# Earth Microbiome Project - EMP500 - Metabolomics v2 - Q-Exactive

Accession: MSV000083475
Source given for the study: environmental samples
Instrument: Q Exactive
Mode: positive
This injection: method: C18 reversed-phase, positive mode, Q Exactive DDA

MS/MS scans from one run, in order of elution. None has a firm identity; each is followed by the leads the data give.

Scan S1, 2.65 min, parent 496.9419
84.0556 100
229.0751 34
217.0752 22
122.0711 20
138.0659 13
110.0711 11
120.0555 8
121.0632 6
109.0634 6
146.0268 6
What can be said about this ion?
Low-mass fragments fit 138.0659 C6H8N3O+, 122.0711 C6H8N3+, 120.0555 C6H6N3+, 110.0711 C5H8N3+, 84.0556 C3H6N3+.

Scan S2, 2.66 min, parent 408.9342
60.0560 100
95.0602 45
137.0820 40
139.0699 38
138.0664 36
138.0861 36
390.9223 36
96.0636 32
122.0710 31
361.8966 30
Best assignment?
Low-mass fragments fit 138.0664 C6H8N3O+, 137.0820 C6H9N4+, 122.0710 C6H8N3+, 95.0602 C5H7N2+.

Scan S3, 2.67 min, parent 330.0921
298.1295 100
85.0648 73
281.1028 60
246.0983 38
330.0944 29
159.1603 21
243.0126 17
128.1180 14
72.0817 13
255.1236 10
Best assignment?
Low-mass fragments fit 128.1180 C6H14N3+, 85.0648 C5H9O+.

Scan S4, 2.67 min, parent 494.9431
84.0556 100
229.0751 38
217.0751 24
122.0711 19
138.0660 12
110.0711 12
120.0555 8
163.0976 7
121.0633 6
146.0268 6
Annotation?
Low-mass fragments fit 163.0976 C8H11N4+, 138.0660 C6H8N3O+, 122.0711 C6H8N3+, 120.0555 C6H6N3+, 110.0711 C5H8N3+, 84.0556 C3H6N3+.

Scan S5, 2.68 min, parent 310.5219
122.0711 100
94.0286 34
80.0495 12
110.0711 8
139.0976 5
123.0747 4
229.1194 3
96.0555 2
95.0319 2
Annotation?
Low-mass fragments fit 110.0711 C5H8N3+, 94.0286 C5H4NO+, 80.0495 C5H6N+.

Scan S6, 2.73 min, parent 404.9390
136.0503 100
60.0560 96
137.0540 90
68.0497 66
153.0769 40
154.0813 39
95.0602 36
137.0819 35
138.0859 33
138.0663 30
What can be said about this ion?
Low-mass fragments fit 153.0769 C6H9N4O+, 138.0663 C6H8N3O+, 137.0819 C6H9N4+, 95.0602 C5H7N2+, 68.0497 C4H6N+.

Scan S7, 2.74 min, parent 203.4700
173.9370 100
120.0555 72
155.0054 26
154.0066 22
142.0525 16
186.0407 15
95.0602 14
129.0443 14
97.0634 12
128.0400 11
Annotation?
No annotation.

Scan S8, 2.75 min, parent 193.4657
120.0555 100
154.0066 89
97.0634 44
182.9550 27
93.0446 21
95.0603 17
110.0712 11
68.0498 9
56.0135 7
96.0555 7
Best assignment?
Unknown.

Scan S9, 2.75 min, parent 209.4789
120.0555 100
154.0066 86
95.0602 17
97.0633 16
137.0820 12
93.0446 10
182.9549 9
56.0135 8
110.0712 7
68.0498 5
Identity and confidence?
No confident match or formula.

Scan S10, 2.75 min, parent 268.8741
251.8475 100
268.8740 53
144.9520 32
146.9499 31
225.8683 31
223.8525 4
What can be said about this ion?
Likely inorganic or metal-containing ion. (p = 0.80)

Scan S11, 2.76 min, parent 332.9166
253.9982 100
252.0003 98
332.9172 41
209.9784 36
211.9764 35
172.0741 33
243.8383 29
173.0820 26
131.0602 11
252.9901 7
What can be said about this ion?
Low-mass fragments fit 131.0602 C8H7N2+.

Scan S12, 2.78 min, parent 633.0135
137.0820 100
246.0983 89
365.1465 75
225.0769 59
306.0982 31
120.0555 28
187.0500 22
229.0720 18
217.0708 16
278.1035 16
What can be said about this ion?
Low-mass fragments fit 137.0820 C6H9N4+, 120.0555 C6H6N3+.

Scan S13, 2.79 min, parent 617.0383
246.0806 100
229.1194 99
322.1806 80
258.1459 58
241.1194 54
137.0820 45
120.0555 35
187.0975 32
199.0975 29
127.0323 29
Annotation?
Low-mass fragments fit 137.0820 C6H9N4+, 120.0555 C6H6N3+.

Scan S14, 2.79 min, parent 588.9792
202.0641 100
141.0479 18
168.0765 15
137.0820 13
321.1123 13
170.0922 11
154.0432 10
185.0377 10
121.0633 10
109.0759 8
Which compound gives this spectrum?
Low-mass fragments fit 170.0922 C7H12N3O2+, 168.0765 C7H10N3O2+, 137.0820 C6H9N4+, 109.0759 C6H9N2+.

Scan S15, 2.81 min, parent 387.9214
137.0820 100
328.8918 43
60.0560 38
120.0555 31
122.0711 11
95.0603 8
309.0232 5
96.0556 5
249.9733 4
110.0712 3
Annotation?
Likely formula C11H9Br2N5O ([M+H]+, ion C11H10Br2N5O+). The selected precursor is its M+2 isotope peak. (p = 0.80)
